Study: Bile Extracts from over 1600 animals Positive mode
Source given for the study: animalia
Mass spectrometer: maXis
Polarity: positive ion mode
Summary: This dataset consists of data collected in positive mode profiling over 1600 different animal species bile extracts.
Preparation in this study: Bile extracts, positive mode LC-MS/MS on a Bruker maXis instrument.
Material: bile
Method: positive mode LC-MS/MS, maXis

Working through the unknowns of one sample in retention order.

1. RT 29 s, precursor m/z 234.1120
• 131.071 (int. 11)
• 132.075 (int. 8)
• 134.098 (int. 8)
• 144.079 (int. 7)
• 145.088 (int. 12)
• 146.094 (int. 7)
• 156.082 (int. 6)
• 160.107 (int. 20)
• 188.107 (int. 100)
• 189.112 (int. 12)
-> Neutral losses: CH2O2 to 188.107. Ranked ion formulas (unconfirmed): C13H16NO3+ (35% of fragment height). The first would be C13H15NO3 as [M+H]+. Under C13H16NO3+: main product ions: 188.107 C12H14NO+, 131.071 C6H11O3+. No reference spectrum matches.

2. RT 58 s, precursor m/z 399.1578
• 144.079 (int. 12)
• 145.084 (int. 15)
• 186.092 (int. 22) = C12H12NO+
• 187.095 (int. 11)
• 190.016 (int. 14) = C9H5ClN3+
• 200.108 (int. 70) = C13H14NO+
• 227.116 (int. 14) = C14H15N2O+
• 228.101 (int. 100) = C14H14NO2+
• 229.100 (int. 12)
• 274.139 (int. 15)
-> Ion formula probably C21H24ClN4O2+. Estimated probability 0.52.
Possible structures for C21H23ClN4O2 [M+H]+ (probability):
- Cn1cc(CCCC(=O)NNC(=O)NCc2ccc(Cl)cc2)c2ccccc21, p=0.22
- not listed, p=0.78

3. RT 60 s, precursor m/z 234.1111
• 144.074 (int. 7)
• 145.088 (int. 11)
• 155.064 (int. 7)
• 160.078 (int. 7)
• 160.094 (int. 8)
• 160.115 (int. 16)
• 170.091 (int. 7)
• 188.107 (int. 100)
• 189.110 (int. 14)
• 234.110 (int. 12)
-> Ranked ion formulas (unconfirmed): C13H16NO3+ (41% of fragment height). The first would be C13H15NO3 as [M+H]+. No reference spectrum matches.

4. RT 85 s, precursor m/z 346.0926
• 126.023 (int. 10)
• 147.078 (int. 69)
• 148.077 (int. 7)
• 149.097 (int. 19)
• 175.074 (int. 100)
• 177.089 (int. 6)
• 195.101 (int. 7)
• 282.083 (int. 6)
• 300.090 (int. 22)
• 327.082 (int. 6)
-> Small ions: 149.097 C10H13O+. Ranked ion formulas (unconfirmed): C17H17ClN3O3+ (79% of fragment height). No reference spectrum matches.

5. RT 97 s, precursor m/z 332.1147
• 133.099 (int. 40)
• 135.080 (int. 74) = C9H11O+
• 149.095 (int. 27) = C10H13O+
• 161.094 (int. 90)
• 162.096 (int. 17)
• 163.073 (int. 21)
• 179.106 (int. 100) = C11H15O2+
• 189.090 (int. 91) = C12H13O2+
• 190.095 (int. 15)
• 207.100 (int. 18) = C12H15O3+
-> Ion formula probably C14H22NO6S+. This scan alone may not settle the call. Estimated probability 0.64.

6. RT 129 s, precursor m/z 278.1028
• 158.094 (int. 9)
• 170.092 (int. 4)
• 186.087 (int. 11)
• 188.112 (int. 8)
• 189.098 (int. 3)
• 203.061 (int. 3)
• 214.085 (int. 100) = C13H12NO2+
• 215.087 (int. 15)
• 260.080 (int. 3)
• 261.099 (int. 3)
-> C14H16NO5+; most likely C14H15NO5 as [M+H]+. No structure assigned. Estimated probability 0.77.

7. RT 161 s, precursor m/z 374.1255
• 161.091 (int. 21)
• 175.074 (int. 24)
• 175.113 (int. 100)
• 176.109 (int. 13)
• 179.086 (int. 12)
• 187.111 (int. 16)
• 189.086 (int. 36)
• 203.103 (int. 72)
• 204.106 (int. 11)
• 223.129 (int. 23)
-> Ion formula probably C19H21ClN3O3+.

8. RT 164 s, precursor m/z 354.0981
• 105.065 (int. 12)
• 126.026 (int. 8)
• 135.110 (int. 7)
• 137.062 (int. 11) = C5H13O2S+
• 161.091 (int. 8)
• 189.091 (int. 100) = C12H13O2+
• 190.089 (int. 14) = C8H16NO2S+
• 191.100 (int. 8)
• 207.070 (int. 8)
• 207.099 (int. 49) = C10H16NaO3+
-> C14H21NNaO6S+; most likely C14H21NO6S as [M+Na]+. No structure assigned. This ion alone may not settle the call. Estimated probability 0.70.
